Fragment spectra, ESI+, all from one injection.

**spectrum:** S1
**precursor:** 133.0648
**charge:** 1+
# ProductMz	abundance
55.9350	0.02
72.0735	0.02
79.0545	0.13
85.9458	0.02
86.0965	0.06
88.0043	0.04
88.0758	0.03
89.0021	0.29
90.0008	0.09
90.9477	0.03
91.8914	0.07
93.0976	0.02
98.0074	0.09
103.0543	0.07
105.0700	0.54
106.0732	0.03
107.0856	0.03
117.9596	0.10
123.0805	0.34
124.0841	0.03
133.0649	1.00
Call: Neutral losses: CO to 105.0700, CH2O to 103.0543. Low-mass fragments fit 105.0700 C8H9+, 103.0543 C8H7+, 86.0965 C5H12N+, 79.0545 C6H7+. It comes off at 5.3 min.

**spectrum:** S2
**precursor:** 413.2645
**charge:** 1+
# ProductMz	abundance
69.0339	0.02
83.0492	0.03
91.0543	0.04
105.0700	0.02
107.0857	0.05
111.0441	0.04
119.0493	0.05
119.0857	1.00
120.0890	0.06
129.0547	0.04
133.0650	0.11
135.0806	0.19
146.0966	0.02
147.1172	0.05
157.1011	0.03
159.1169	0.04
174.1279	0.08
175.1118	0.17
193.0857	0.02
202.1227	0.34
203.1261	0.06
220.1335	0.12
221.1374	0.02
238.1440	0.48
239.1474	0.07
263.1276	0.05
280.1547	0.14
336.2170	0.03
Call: Ion formula probably C21H37N2O6+. (p = 0.52). It comes off at 5.3 min.
Peaks: 280.1547 C15H22NO4+; 238.1440 C13H20NO3+; 220.1335 C13H18NO2+; 202.1227 C13H16NO+; 175.1118 C12H15O+; 174.1279 C12H16N+; 147.1172 C11H15+; 135.0806 C9H11O+; 133.0650 C9H9O+; 129.0547 C6H9O3+; 119.0857 C9H11+; 119.0493 C8H7O+; 111.0441 C6H7O2+; 107.0857 C8H11+

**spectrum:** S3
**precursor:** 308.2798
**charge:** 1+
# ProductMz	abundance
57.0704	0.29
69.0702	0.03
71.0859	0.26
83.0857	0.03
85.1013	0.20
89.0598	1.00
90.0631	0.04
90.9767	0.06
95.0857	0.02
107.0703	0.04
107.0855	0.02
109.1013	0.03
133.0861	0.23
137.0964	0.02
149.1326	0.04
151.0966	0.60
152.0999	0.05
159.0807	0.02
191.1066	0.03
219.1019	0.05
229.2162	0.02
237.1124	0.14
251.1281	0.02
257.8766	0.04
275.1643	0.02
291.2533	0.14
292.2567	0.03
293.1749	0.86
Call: Tentatively 2-[2-(2-decoxyethoxy)ethoxy]ethanol, CCCCCCCCCCOCCOCCOCCO or a related isomer (C16H34O4, [M+NH4]+). Likely class: Organooxygen compounds. (p = 0.51). It comes off at 5.2 min.
Candidates for C16H34O4 [M+NH4]+, with the chance of each: 2-[2-(2-decoxyethoxy)ethoxy]ethanol, CCCCCCCCCCOCCOCCOCCO 40%; 2-[2-[2-(7-methylnonoxy)ethoxy]ethoxy]ethanol, CCC(C)CCCCCCOCCOCCOCCO 4%; 2-[2-[2-(8-methylnonoxy)ethoxy]ethoxy]ethanol, CC(C)CCCCCCCOCCOCCOCCO 4%; not listed 52%
Peaks: 291.2533 C16H35O4+ loss of NH3; 151.0966 C6H15O4+; 149.1326 C11H17+; 107.0703 C4H11O3+; 85.1013 C6H13+; 71.0859 C5H11+; 57.0704 C4H9+

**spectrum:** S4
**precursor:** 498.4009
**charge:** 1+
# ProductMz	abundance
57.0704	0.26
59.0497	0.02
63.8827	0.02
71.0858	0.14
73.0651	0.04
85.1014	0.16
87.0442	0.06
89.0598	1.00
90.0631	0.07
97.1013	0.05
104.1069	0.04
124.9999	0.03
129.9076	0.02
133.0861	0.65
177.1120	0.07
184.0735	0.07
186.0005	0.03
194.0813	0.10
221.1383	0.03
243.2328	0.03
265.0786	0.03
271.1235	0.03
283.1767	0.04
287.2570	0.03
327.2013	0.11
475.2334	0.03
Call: Tentatively CCCCCCCCCCCOCCOCCOCCOCCOCCOCCOCCO or a related isomer (C25H52O8, [M+NH4]+). Likely class: Organooxygen compounds. (p = 0.68). It comes off at 5.4 min.
Candidates for C25H52O8 [M+NH4]+, with the chance of each: CCCCCCCCCCCOCCOCCOCCOCCOCCOCCOCCO 68%; not listed 32%
Peaks: 327.2013 C14H31O8+; 177.1120 C8H17O4+; 133.0861 C6H13O3+; 97.1013 C7H13+; 89.0598 C4H9O2+; 87.0442 C4H7O2+; 85.1014 C6H13+; 71.0858 C5H11+; 57.0704 C4H9+

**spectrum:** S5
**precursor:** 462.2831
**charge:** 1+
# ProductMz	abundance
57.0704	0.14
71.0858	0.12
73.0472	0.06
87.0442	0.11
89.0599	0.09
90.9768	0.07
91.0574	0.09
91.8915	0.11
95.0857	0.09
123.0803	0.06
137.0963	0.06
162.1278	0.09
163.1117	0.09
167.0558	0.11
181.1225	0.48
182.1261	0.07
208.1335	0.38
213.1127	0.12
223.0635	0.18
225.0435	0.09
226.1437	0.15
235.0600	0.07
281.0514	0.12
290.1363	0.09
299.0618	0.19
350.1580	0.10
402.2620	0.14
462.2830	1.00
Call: Neutral losses: C2H4O2 to 402.2620. Low-mass fragments fit 163.1117 C11H15O+, 162.1278 C11H16N+, 137.0963 C9H13O+, 123.0803 C8H11O+, 95.0857 C7H11+, 89.0599 C4H9O2+, 87.0442 C4H7O2+, 71.0858 C5H11+, 57.0704 C4H9+. Often a marker: 89.0599 (polyethylene glycol unit); isomers are possible. It comes off at 6.0 min.

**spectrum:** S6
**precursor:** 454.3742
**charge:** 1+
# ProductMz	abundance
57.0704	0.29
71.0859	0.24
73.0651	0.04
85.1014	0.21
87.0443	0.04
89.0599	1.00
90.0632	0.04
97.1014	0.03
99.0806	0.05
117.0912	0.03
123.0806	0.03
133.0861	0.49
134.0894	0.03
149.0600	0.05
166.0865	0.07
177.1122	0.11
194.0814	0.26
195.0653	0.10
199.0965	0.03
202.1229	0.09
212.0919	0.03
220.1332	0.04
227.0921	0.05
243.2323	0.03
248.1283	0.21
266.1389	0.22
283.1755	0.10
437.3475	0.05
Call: Tentatively CCCCCCCCCCCOCCOCCOCCOCCOCCOCCO or a related isomer (C23H48O7, [M+NH4]+). Likely class: Organooxygen compounds. (p = 0.52). It comes off at 5.5 min.
Candidates for C23H48O7 [M+NH4]+, with the chance of each: CCCCCCCCCCCOCCOCCOCCOCCOCCOCCO 40%; not listed 60%
Peaks: 437.3475 C23H49O7+ loss of NH3; 283.1755 C12H27O7+; 177.1122 C8H17O4+; 166.0865 C9H12NO2+; 149.0600 C9H9O2+; 133.0861 C6H13O3+; 99.0806 C6H11O+; 89.0599 C4H9O2+; 85.1014 C6H13+; 73.0651 C4H9O+; 71.0859 C5H11+; 57.0704 C4H9+

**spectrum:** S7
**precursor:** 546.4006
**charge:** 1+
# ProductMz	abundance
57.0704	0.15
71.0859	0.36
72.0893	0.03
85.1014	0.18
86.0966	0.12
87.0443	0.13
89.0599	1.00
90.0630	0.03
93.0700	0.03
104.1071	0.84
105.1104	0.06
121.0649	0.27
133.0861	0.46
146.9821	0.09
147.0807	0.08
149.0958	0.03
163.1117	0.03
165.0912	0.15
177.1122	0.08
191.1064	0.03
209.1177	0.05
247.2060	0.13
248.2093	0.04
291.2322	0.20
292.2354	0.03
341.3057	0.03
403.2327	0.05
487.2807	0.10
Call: Ion formula probably C29H56NO8+. (p = 0.76). It comes off at 5.6 min.
Peaks: 403.2327 C20H35O8+; 291.2322 C19H31O2+; 247.2060 C17H27O+; 209.1177 C12H17O3+; 165.0912 C10H13O2+; 147.0807 C10H11O+; 121.0649 C8H9O+; 87.0443 C4H7O2+; 85.1014 C6H13+; 71.0859 C5H11+; 57.0704 C4H9+

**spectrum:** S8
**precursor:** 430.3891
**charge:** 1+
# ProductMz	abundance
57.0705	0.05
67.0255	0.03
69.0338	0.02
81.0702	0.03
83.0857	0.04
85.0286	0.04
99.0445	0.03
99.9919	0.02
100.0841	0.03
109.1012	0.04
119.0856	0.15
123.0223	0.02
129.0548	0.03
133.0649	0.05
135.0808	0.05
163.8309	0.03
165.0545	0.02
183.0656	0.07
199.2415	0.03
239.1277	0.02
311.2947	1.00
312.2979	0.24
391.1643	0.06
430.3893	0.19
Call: Tentatively bis(2-hydroxyethyl)-methyl-(2-octadecanoyloxyethyl)azanium, CCCCCCCCCCCCCCCCCC(=O)OCC[N+](C)(CCO)CCO or a related isomer (C25H52NO4, [M]+). (p = 0.57). It comes off at 5.5 min.
Candidates, with the chance of each: bis(2-hydroxyethyl)-methyl-(2-octadecanoyloxyethyl)azanium, CCCCCCCCCCCCCCCCCC(=O)OCC[N+](C)(CCO)CCO as [M]+ 57%; 2-(2-prop-2-enoxyethoxy)ethyl octadecanoate, C=CCOCCOCCOC(=O)CCCCCCCCCCCCCCCCC as [M+NH4]+ 4%; 2-[2-[2-(methylamino)ethoxy]ethoxy]ethyl octadecanoate, CCCCCCCCCCCCCCCCCC(=O)OCCOCCOCCNC as [M+H]+ 3%; not listed 36%
Peaks: 430.3893 C25H52NO4+ (precursor); 311.2947 C20H39O2+; 135.0808 C9H11O+; 133.0649 C9H9O+; 119.0856 C9H11+; 109.1012 C8H13+; 85.0286 C4H5O2+; 57.0705 C4H9+

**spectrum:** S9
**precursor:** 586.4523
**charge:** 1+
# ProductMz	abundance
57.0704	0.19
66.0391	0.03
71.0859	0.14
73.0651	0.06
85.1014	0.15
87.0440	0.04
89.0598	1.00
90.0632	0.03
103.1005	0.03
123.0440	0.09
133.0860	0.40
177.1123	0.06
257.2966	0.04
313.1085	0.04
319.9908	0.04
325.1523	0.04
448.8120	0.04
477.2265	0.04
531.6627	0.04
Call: Tentatively CCCCCCCCCCCOCCOCCOCCOCCOCCOCCOCCOCCOCCO or a related isomer (C29H60O10, [M+NH4]+). Likely class: Organooxygen compounds. (p = 0.52). It comes off at 5.4 min.
Candidates for C29H60O10 [M+NH4]+, with the chance of each: CCCCCCCCCCCOCCOCCOCCOCCOCCOCCOCCOCCOCCO 52%; not listed 48%
Peaks: 177.1123 C8H17O4+; 133.0860 C6H13O3+; 123.0440 C7H7O2+; 89.0598 C4H9O2+; 85.1014 C6H13+; 73.0651 C4H9O+; 71.0859 C5H11+; 57.0704 C4H9+

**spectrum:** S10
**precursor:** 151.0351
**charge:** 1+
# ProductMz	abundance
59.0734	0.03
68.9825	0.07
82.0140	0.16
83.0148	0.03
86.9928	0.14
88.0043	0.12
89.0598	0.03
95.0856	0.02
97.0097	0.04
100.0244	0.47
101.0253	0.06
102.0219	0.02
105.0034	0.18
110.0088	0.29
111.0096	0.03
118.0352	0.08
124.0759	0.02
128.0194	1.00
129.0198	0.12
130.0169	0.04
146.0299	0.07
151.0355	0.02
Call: Likely magnesium adduct ion: MgC5H7N2O2+. (p = 0.79). It comes off at 5.3 min.

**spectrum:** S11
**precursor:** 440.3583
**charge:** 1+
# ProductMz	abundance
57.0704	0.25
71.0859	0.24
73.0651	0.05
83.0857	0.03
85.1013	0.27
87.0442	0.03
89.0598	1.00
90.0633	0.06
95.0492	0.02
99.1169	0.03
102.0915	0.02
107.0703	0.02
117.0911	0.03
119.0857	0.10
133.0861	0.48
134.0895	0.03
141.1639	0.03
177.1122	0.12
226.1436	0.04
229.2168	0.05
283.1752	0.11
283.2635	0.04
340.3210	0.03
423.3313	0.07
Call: Tentatively CCCCCCCCCCOCCOCCOCCOCCOCCOCCO or a related isomer (C22H46O7, [M+NH4]+). Likely class: Organooxygen compounds. (p = 0.63). It comes off at 5.2 min.
Candidates for C22H46O7 [M+NH4]+, with the chance of each: CCCCCCCCCCOCCOCCOCCOCCOCCOCCO 63%; CC(C)CCCCCCCOCCOCCOCCOCCOCCOCCO 6%; not listed 31%
Peaks: 423.3313 C22H47O7+ loss of NH3; 283.1752 C12H27O7+; 229.2168 C14H29O2+; 226.1436 C12H20NO3+; 177.1122 C8H17O4+; 133.0861 C6H13O3+; 119.0857 C9H11+; 89.0598 C4H9O2+; 85.1013 C6H13+; 73.0651 C4H9O+; 71.0859 C5H11+; 57.0704 C4H9+

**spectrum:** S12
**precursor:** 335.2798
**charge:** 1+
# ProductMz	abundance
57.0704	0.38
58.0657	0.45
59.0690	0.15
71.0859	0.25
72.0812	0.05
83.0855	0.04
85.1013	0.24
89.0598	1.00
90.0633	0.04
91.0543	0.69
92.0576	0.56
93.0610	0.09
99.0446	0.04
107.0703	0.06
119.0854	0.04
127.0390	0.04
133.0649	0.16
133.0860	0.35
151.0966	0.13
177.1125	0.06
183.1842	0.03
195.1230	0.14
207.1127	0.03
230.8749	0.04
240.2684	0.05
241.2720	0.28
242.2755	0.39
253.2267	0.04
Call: Likely formula C18H38O5 ([M+H]+, ion C18H39O5+). Likely class: Organooxygen compounds. A better scan would help confirm this. (p = 0.87). It comes off at 5.2 min.
Candidates for C18H38O5 [M+H]+, with the chance of each: 2-[2-[2-(2-decoxyethoxy)ethoxy]ethoxy]ethanol, CCCCCCCCCCOCCOCCOCCOCCO 33%; not listed 67%
Peaks: 195.1230 C8H19O5+; 151.0966 C6H15O4+; 119.0854 C9H11+; 107.0703 C4H11O3+; 91.0543 C7H7+; 85.1013 C6H13+; 83.0855 C6H11+; 71.0859 C5H11+; 57.0704 C4H9+

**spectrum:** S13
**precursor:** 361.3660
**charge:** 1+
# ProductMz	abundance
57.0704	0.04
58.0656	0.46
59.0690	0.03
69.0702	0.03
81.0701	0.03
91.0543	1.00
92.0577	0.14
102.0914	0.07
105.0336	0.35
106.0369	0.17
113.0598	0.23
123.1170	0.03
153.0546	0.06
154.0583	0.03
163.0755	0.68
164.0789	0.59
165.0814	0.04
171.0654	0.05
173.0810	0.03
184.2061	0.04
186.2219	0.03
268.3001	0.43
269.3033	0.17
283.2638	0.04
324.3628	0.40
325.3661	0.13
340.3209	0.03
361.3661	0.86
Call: Ion formula probably C25H46N+. What was isolated is the M+1 isotope of that ion. It comes off at 5.4 min.

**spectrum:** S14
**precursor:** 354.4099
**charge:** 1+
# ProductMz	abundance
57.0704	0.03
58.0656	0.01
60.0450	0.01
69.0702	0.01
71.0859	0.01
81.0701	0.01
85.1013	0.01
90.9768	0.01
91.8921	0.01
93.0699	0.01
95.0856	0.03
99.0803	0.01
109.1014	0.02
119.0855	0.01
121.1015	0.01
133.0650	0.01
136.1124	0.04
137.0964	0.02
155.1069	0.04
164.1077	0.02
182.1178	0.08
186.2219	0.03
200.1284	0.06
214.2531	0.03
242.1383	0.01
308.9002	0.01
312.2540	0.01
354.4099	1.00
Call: Ion formula probably C24H52N+. It comes off at 6.0 min.

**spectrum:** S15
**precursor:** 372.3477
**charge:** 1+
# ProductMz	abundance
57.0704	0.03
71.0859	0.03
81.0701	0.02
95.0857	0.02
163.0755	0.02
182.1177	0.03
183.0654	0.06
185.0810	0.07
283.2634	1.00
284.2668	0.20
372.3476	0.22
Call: [M]+ of C22H46NO3; probably 2-hexadecanoyloxyethyl-(2-hydroxyethyl)-dimethylazanium, CCCCCCCCCCCCCCCC(=O)OCC[N+](C)(C)CCO or a near isomer. (p = 0.80). It comes off at 5.3 min.
Candidates for C22H46NO3 [M]+, with the chance of each: 2-hexadecanoyloxyethyl-(2-hydroxyethyl)-dimethylazanium, CCCCCCCCCCCCCCCC(=O)OCC[N+](C)(C)CCO 80%; not listed 20%
Peaks: 372.3476 C22H46NO3+ (precursor); 283.2634 C18H35O2+ loss of C4H11NO

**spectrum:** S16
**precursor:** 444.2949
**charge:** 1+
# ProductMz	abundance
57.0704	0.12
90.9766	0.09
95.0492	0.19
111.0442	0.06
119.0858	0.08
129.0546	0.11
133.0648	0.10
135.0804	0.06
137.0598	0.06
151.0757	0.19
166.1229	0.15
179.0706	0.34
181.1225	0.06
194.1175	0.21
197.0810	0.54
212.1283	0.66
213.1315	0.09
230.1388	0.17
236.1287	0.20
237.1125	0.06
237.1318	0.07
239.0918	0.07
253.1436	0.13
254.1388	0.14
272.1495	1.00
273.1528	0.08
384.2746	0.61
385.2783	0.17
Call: Neutral losses: C2H4O2 to 384.2746. Low-mass fragments fit 166.1229 C10H16NO+, 151.0757 C9H11O2+, 135.0804 C9H11O+, 129.0546 C6H9O3+, 119.0858 C9H11+, 111.0442 C6H7O2+, 95.0492 C6H7O+, 57.0704 C4H9+. Formula candidates: C23H42NO7+, score 0.26. It comes off at 5.6 min.

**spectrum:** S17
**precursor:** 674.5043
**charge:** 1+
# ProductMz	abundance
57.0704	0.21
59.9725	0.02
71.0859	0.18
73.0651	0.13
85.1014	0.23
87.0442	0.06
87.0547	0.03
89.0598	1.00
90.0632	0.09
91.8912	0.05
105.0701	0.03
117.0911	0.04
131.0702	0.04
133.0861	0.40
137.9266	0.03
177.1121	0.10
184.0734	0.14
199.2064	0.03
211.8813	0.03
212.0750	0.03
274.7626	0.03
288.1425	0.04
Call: Tentatively CCCCCCCCCCCOCCOCCOCCOCCOCCOCCOCCOCCOCCOCCOCCO or a related isomer (C33H68O12, [M+NH4]+). Likely class: Organooxygen compounds. (p = 0.64). It comes off at 5.4 min.
Candidates for C33H68O12 [M+NH4]+, with the chance of each: CCCCCCCCCCCOCCOCCOCCOCCOCCOCCOCCOCCOCCOCCOCCO 64%; not listed 36%
Peaks: 184.0734 C9H12O4+•; 177.1121 C8H17O4+; 133.0861 C6H13O3+; 117.0911 C6H13O2+; 89.0598 C4H9O2+; 87.0442 C4H7O2+; 85.1014 C6H13+; 73.0651 C4H9O+; 71.0859 C5H11+; 57.0704 C4H9+

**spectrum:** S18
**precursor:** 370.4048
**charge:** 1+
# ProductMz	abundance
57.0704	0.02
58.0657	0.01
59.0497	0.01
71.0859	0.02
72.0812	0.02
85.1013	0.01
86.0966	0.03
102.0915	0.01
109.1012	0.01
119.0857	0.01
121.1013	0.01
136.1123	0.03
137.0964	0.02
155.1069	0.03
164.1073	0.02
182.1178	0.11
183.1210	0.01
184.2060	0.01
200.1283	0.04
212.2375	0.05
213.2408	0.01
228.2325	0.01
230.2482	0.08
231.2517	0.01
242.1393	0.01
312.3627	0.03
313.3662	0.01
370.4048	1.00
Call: Low-mass fragments fit 164.1073 C10H14NO+, 155.1069 C9H15O2+, 137.0964 C9H13O+, 136.1123 C9H14N+, 121.1013 C9H13+, 119.0857 C9H11+, 109.1012 C8H13+, 102.0915 C5H12NO+, 86.0966 C5H12N+, 85.1013 C6H13+, 72.0812 C4H10N+, 71.0859 C5H11+, 59.0497 C3H7O+, 58.0657 C3H8N+, 57.0704 C4H9+. Often a marker: 86.0966 (leucine or isoleucine immonium); isomers are possible. It comes off at 5.5 min.

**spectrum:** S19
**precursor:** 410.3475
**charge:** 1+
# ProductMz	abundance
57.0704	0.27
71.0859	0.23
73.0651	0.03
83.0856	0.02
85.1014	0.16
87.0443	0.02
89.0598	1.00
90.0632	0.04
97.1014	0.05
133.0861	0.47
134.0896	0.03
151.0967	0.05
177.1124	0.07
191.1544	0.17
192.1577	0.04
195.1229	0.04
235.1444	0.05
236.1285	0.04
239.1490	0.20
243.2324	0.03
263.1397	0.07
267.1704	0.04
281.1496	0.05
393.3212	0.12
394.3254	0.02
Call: Tentatively 2-[2-[2-[2-(2-undecoxyethoxy)ethoxy]ethoxy]ethoxy]ethanol, CCCCCCCCCCCOCCOCCOCCOCCOCCO or a related isomer (C21H44O6, [M+NH4]+). Likely class: Organooxygen compounds. (p = 0.55). It comes off at 5.5 min.
Candidates for C21H44O6 [M+NH4]+, with the chance of each: 2-[2-[2-[2-(2-undecoxyethoxy)ethoxy]ethoxy]ethoxy]ethanol, CCCCCCCCCCCOCCOCCOCCOCCOCCO 55%; CC(C)CCCCCCCCOCCOCCOCCOCCOCCO 6%; CCCCCCCC(C)CCOCCOCCOCCOCCOCCO 5%; CCC(C)CCCCCCCOCCOCCOCCOCCOCCO 5%; not listed 29%
Peaks: 393.3212 C21H45O6+ loss of NH3; 239.1490 C10H23O6+; 195.1229 C8H19O5+; 151.0967 C6H15O4+; 97.1014 C7H13+; 85.1014 C6H13+; 71.0859 C5H11+; 57.0704 C4H9+

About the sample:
Species: Mus musculus
MS platform: Q Exactive
Sample: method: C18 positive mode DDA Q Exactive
Study: Maternal Infant Mouse Antibiotics
Tags: antibiotics, milk
